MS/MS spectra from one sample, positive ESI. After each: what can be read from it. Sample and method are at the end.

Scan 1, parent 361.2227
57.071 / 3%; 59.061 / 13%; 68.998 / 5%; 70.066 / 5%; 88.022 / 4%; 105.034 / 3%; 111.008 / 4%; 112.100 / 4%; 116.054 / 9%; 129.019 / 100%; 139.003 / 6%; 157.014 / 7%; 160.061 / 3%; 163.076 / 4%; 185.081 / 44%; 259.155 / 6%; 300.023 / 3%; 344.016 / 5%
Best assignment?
Likely Tributyl citrate, CCCCOC(=O)CC(O)(CC(=O)OCCCC)C(=O)OCCCC or a close isomer (C18H32O7, [M+H]+). Class: Carboxylic acids and derivatives. Confidence 0.88. RT 0.6 min.
Peak assignments: 68.998 C3HO2+; 111.008 C5H3O3+; 129.019 C5H5O4+; 157.014 C6H5O5+; 185.081 C9H13O4+; 259.155 C13H23O5+
Structure candidates for C18H32O7 [M+H]+, most likely first: 0.39 Tributyl citrate, CCCCOC(=O)CC(O)(CC(=O)OCCCC)C(=O)OCCCC; 0.05 tris(2-methylpropyl) 2-hydroxypropane-1,2,3-tricarboxylate, CC(C)COC(=O)CC(O)(CC(=O)OCC(C)C)C(=O)OCC(C)C; 0.56 not listed

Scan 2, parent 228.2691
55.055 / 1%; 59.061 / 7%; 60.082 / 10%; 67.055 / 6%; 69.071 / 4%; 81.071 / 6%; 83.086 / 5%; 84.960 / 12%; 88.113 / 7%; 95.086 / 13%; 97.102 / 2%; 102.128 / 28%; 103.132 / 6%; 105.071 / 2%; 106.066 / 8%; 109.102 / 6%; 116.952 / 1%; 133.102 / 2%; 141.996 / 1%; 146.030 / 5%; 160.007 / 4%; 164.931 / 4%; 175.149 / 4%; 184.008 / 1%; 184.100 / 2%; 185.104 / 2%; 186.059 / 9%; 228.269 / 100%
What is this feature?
Composition C15H34N+; not identified further. RT 0.1 min.

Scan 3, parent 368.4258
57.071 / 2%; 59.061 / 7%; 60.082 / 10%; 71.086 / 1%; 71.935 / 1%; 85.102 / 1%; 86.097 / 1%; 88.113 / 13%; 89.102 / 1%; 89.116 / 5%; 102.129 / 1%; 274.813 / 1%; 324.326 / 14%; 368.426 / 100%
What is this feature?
Best ion formula, uncertain: C25H54N+. RT 2.3 min.

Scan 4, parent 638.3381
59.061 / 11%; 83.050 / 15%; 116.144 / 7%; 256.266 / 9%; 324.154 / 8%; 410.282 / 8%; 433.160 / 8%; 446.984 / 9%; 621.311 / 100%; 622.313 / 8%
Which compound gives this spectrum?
Best ion formula, uncertain: C33H54NO7P2+. Another ion of the same compound would help confirm this. Confidence 0.56. RT 2.2 min.
Peak assignments: 83.050 C5H7O+; 256.266 C16H34NO+; 621.311 C33H51O7P2+ (loss of NH3)

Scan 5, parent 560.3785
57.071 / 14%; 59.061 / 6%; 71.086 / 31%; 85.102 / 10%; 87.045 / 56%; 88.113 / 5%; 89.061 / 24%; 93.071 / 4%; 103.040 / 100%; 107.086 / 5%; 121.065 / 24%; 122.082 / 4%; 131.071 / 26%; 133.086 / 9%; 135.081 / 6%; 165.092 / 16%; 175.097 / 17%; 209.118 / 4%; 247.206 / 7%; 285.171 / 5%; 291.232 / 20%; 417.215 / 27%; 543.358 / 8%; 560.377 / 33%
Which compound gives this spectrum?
Tentatively CCCCCCCCCc1ccc(OCCOCCOCCOCCOCCOCCOCC(=O)O)cc1 or a related isomer (C29H50O9, [M+NH4]+). Confidence 0.52. RT 1.4 min.
Peak assignments: 57.071 C4H9+; 71.086 C5H11+; 85.102 C6H13+; 87.045 C4H7O2+; 89.061 C4H9O2+; 103.040 C4H7O3+; 107.086 C8H11+; 121.065 C8H9O+; 131.071 C6H11O3+; 133.086 C6H13O3+; 135.081 C9H11O+; 165.092 C10H13O2+; 175.097 C8H15O4+; 209.118 C12H17O3+; 247.206 C17H27O+; 285.171 C15H25O5+; 417.215 C20H33O9+; 543.358 C29H51O9+ (loss of NH3); 560.377 C29H54NO9+ (precursor)
Structure candidates for C29H50O9 [M+NH4]+, most likely first: 0.36 CCCCCCCCCc1ccc(OCCOCCOCCOCCOCCOCCOCC(=O)O)cc1; 0.08 CCC(C)CCC(CC)c1ccc(OCCOCCOCCOCCOCCOCCOCC(=O)O)cc1; 0.56 not listed

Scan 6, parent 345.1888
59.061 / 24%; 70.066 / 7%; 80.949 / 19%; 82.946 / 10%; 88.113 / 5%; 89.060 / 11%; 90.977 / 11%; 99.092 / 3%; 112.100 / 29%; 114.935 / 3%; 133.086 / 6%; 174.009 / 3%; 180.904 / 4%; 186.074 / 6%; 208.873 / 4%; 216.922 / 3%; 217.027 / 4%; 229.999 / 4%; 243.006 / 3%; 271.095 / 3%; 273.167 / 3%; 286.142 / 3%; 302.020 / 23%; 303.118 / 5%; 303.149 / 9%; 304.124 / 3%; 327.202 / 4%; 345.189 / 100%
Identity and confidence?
Small ions: 133.086 C6H13O3+, 99.092 C5H11N2+, 89.060 C4H9O2+, 88.113 C5H14N+, 70.066 C4H8N+, 59.061 C2H7N2+. Commonly read as 133.086 (polyethylene glycol unit), 89.060 (polyethylene glycol unit), 70.066 (proline immonium), though other structures fit. RT 0.9 min.

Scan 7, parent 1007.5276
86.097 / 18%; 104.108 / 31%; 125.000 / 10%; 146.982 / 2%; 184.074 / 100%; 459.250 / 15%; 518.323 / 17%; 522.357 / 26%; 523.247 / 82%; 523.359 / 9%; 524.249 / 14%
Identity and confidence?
Small ions: 104.108 C5H14NO+, 86.097 C5H12N+. Commonly read as 104.108 (choline), though other structures fit. RT 1.7 min.

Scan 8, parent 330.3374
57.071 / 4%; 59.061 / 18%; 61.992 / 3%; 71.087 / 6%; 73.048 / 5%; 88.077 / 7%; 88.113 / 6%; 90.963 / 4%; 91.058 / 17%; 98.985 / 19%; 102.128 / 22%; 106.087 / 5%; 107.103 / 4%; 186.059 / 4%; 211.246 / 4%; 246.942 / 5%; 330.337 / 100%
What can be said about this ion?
Composition C20H44NO2+; not identified further. RT 0.2 min.

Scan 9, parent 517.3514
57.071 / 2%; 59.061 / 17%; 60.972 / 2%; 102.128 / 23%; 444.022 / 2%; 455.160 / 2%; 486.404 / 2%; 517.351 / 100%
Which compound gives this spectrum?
Best ion formula, uncertain: C26H54KO7+. Another ion of the same compound would help confirm this. RT 2.3 min.

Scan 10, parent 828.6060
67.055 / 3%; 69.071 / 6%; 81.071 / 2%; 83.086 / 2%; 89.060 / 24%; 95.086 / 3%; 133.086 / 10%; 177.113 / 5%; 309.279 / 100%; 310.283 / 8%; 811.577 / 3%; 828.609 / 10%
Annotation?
Tentatively CCCCCCCCC=CCCCCCCCC(=O)OCCOCCOCCOCCOCCOCCOCCOCCOCCOCCOCCOCCO or a related isomer (C42H82O14, [M+NH4]+). Confidence 0.69. RT 2.5 min.
Peak assignments: 69.071 C5H9+; 89.060 C4H9O2+; 133.086 C6H13O3+; 177.113 C8H17O4+; 309.279 C20H37O2+; 828.609 C42H86NO14+ (precursor)
Structure candidates for C42H82O14 [M+NH4]+, most likely first: 0.69 CCCCCCCCC=CCCCCCCCC(=O)OCCOCCOCCOCCOCCOCCOCCOCCOCCOCCOCCOCCO; 0.31 not listed

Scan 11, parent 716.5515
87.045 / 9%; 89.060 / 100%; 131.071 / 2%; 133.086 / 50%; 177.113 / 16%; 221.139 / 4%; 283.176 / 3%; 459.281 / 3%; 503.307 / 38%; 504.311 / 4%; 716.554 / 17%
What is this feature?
C36H78NO12+; most likely C36H74O12 as [M+NH4]+. No structure assigned. Confidence 0.77. RT 2.0 min.
Peak assignments: 87.045 C4H7O2+; 89.060 C4H9O2+; 133.086 C6H13O3+; 177.113 C8H17O4+; 503.307 C22H47O12+; 716.554 C36H78NO12+ (precursor)
Structure candidates for C36H74O12 [M+NH4]+, most likely first: 0.46 CCCCCCCCCCCCCCOCCOCCOCCOCCOCCOCCOCCOCCOCCOCCOCCO; 0.54 not listed

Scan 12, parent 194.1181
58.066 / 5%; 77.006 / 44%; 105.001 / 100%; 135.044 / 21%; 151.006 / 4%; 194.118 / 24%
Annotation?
Best ion formula, uncertain: C11H16NO2+. Some main peaks are unassigned, so the spectrum may be mixed. RT 0.7 min.

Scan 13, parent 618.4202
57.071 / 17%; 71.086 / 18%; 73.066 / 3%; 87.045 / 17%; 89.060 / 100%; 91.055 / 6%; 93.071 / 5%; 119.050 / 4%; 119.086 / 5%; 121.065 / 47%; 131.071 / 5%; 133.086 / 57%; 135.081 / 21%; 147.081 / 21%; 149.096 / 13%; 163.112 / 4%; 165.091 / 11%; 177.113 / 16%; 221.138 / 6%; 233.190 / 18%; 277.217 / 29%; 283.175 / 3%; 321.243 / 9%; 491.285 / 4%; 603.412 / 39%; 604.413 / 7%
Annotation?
Small ions: 135.081 C9H11O+, 133.086 C6H13O3+, 121.065 C8H9O+, 91.055 C7H7+, 89.060 C4H9O2+, 87.045 C4H7O2+, 71.086 C5H11+, 57.071 C4H9+. Commonly read as 133.086 (polyethylene glycol unit), 89.060 (polyethylene glycol unit), though other structures fit. Formula candidates: C32H60NO10+ (score 0.18, explains 94%). RT 1.4 min.

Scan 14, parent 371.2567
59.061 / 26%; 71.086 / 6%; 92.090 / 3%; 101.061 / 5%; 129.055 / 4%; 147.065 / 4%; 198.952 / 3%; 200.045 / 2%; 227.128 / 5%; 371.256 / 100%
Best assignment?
Small ions: 101.061 C5H9O2+, 71.086 C5H11+, 59.061 C2H7N2+. RT 2.1 min.

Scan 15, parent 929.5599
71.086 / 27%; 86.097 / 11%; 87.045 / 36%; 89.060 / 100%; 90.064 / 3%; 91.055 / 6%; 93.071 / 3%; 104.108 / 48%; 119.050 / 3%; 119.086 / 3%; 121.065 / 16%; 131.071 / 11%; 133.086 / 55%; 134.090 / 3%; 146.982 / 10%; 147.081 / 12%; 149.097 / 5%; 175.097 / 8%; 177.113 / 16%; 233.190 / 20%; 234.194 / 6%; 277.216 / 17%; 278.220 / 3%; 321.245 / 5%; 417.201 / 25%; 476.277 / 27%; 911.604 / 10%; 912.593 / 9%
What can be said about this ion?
Tentatively the lipid LPC 13:0 (C21H44NO7P, [2M+Na]+). Another ion of the same compound would help confirm this. Confidence 0.61. RT 1.2 min.
Peak assignments: 71.086 C5H11+; 86.097 C5H12N+; 87.045 C4H7O2+; 89.060 C4H9O2+; 91.055 C7H7+; 104.108 C5H14NO+; 121.065 C8H9O+; 133.086 C6H13O3+; 147.081 C10H11O+; 149.097 C10H13O+; 175.097 C8H15O4+; 177.113 C8H17O4+; 277.216 C16H30NaO2+; 476.277 C21H44NNaO7P+

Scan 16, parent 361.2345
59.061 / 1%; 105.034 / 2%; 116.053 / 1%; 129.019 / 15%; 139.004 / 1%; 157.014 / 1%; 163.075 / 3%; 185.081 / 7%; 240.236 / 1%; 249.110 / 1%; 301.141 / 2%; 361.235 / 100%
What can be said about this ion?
Best ion formula, uncertain: C17H33N2O6+. The call may need more than this one scan. Confidence 0.56. RT 1.4 min.
Peak assignments: 59.061 C2H7N2+; 105.034 C7H5O+; 129.019 C5H5O4+; 185.081 C9H13O4+; 249.110 C9H17N2O6+; 361.235 C17H33N2O6+ (precursor)

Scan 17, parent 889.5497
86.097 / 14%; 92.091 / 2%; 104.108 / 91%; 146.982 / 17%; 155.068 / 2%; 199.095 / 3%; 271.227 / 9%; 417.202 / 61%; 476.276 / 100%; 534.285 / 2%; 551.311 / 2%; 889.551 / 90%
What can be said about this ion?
Small ions: 104.108 C5H14NO+, 86.097 C5H12N+. Commonly read as 104.108 (choline), though other structures fit. RT 1.2 min.

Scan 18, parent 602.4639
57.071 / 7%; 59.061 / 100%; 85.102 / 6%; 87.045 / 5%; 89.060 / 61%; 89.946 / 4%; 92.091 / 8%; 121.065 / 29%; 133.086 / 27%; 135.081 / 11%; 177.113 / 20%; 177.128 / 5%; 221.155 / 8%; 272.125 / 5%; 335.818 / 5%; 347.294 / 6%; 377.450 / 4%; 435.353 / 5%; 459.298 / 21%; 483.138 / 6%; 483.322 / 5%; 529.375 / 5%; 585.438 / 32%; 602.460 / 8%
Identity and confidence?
C33H64NO8+; most likely C33H60O8 as [M+NH4]+. No structure assigned. Confidence 0.91. RT 2.4 min.
Peak assignments: 57.071 C4H9+; 85.102 C6H13+; 87.045 C4H7O2+; 121.065 C8H9O+; 135.081 C9H11O+; 177.128 C12H17O+; 221.155 C14H21O2+; 459.298 C24H43O8+; 529.375 C29H53O8+ (loss of C4H11N); 585.438 C33H61O8+ (loss of NH3); 602.460 C33H64NO8+ (precursor)

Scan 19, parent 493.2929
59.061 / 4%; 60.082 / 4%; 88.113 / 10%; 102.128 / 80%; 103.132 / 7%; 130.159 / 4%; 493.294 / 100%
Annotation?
Best ion formula, uncertain: C26H46KO6+. Another ion of the same compound would help confirm this. RT 1.8 min.

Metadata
Organism: Homo sapiens
Preparation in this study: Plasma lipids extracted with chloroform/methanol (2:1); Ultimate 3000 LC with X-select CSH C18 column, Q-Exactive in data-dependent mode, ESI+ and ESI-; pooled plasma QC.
Method: positive mode (ESI+)
Extract: chloroform/methanol (2:1)
Material: plasma
Project: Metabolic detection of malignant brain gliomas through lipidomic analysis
Keywords: Malignant brain gliomas, Lipidomics
